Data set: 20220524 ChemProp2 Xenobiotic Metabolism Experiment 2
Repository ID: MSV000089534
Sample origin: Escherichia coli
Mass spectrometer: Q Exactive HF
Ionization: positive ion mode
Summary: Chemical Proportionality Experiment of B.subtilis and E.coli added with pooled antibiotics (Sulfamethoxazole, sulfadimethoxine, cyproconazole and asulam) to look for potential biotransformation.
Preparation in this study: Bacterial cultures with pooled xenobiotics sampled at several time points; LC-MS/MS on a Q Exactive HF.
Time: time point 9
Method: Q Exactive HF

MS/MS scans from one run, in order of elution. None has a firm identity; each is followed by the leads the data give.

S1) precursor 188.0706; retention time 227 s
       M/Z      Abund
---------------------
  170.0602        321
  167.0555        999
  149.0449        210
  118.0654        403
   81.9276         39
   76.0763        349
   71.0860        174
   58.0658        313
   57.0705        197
Tentative composition C11H10NO2+.

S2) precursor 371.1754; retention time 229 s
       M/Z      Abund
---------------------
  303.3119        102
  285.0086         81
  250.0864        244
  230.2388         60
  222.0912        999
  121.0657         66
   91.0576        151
Tentative composition C24H23N2O2+. Confidence 0.74.
Peak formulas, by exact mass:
  121.0657 = C8H9O+
  222.0912 = C15H12NO+
  250.0864 = C16H12NO2+

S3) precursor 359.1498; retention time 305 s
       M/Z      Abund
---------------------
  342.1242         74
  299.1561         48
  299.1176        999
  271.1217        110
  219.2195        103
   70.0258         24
Tentative composition C21H19N4O2+. Confidence 0.68.
Peak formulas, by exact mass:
  299.1176 = C20H15N2O+
  342.1242 = C21H16N3O2+
Chance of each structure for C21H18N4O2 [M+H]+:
  NC(=O)NCc1cccc(-c2cccc(-c3cc4cnccc4[nH]3)c2O)c1 0.30
  something else 0.70

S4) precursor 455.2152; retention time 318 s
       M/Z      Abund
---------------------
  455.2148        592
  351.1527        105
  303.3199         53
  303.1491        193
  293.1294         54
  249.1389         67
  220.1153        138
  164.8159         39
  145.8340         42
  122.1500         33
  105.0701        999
Small ions: 105.0701 C8H9+. Ranked ion formulas (unconfirmed): C29H31N2OS+ (score 0.49, explains 70%).

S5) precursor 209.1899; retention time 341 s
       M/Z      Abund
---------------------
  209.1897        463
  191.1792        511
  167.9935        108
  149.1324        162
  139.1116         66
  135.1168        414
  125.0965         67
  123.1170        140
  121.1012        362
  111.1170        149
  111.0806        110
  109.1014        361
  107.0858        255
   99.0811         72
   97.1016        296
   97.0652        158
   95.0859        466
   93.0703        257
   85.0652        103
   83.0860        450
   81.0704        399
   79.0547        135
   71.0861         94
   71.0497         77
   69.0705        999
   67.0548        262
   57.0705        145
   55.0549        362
C14H25O+; most likely C14H26O2 as [M+H-H2O]+. No structure assigned. Likely class: Fatty Acyls. Confidence 0.89.
Peak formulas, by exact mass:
  55.0549 = C4H7+
  57.0705 = C4H9+
  67.0548 = C5H7+
  69.0705 = C5H9+
  71.0497 = C4H7O+
  71.0861 = C5H11+
  79.0547 = C6H7+
  81.0704 = C6H9+
  83.0860 = C6H11+
  85.0652 = C5H9O+
  93.0703 = C7H9+
  95.0859 = C7H11+
  97.0652 = C6H9O+
  97.1016 = C7H13+
  99.0811 = C6H11O+
  107.0858 = C8H11+
  109.1014 = C8H13+
  111.0806 = C7H11O+
  111.1170 = C8H15+
  121.1012 = C9H13+
  123.1170 = C9H15+
  125.0965 = C8H13O+
  135.1168 = C10H15+
  139.1116 = C9H15O+
  149.1324 = C11H17+
  191.1792 = C14H23+
  209.1897 = precursor

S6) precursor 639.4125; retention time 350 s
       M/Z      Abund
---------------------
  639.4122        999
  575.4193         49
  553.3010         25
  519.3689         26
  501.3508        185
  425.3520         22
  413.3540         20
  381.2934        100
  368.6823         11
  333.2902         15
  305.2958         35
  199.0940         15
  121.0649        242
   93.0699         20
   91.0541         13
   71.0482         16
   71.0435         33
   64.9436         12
Small ions: 121.0649 C8H9O+, 93.0699 C7H9+, 91.0541 C7H7+.

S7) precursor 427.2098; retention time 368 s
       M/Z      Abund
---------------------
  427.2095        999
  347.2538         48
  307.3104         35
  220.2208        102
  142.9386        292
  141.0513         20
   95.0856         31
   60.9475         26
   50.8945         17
Mass differences fit SO3 to 347.2538. Small ions: 95.0856 C7H11+.

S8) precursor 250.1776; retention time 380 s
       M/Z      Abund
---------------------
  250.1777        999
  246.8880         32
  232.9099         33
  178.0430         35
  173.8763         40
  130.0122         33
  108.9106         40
The ion is C13H25NNaO2+. Another ion of the same compound would help confirm this.

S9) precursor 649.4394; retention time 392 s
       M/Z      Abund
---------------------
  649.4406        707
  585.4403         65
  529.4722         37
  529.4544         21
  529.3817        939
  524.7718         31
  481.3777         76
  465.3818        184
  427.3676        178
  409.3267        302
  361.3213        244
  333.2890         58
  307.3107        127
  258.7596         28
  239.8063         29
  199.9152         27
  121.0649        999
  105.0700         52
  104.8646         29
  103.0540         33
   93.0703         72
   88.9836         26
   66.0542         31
Small ions: 121.0649 C8H9O+, 105.0700 C8H9+, 93.0703 C7H9+.

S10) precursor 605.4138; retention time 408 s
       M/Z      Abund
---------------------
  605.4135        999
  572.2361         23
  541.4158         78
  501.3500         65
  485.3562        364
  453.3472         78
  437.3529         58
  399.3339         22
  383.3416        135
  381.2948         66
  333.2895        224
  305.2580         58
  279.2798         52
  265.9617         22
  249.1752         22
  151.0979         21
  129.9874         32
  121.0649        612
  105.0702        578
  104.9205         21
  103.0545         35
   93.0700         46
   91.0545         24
Small ions: 121.0649 C8H9O+, 105.0702 C8H9+, 103.0545 C8H7+, 93.0700 C7H9+.

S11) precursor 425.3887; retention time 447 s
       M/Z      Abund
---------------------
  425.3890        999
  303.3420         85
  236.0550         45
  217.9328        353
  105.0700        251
The ion is C29H49N2+. This scan alone may not settle the call.
